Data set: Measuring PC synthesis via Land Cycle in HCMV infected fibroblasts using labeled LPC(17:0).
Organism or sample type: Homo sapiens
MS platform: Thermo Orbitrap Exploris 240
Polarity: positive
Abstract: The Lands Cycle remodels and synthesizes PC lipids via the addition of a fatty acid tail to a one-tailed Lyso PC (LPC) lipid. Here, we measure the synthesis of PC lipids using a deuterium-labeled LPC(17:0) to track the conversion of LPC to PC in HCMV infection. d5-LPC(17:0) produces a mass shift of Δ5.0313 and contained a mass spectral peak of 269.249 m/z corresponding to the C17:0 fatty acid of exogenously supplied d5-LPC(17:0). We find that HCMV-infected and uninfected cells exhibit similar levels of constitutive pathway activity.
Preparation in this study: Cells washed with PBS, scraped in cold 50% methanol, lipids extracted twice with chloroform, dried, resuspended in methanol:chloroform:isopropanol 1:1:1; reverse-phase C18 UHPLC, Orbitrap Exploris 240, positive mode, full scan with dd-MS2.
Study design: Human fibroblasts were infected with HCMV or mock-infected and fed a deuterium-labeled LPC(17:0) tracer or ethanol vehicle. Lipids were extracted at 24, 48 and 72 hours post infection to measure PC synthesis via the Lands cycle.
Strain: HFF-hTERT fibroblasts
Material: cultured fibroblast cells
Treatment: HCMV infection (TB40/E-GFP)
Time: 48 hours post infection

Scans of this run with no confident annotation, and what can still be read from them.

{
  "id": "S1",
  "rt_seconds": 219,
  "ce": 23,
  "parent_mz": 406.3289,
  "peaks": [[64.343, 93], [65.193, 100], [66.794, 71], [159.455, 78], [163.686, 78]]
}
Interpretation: Best ion formula, uncertain: C23H45NNaO3+. Another ion of the same compound would help confirm this. Some main peaks are unassigned, so the spectrum may be mixed.

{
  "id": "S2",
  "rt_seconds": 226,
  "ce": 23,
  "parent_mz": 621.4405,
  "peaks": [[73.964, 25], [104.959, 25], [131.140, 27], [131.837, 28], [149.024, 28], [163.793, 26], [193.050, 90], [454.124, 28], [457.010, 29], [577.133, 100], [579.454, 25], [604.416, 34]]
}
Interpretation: The ion is C32H62NO10+. What was isolated is the M+1 isotope of that ion.

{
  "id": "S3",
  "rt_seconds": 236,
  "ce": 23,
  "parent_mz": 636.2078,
  "peaks": [[88.232, 9], [88.271, 9], [89.605, 9], [96.840, 11], [98.196, 9], [106.308, 10], [149.848, 9], [402.194, 11], [619.179, 100, "C33H31O12+ loss of NH3"]]
}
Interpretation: Best ion formula, uncertain: C33H34NO12+. A better scan would help confirm this. (p = 0.87)
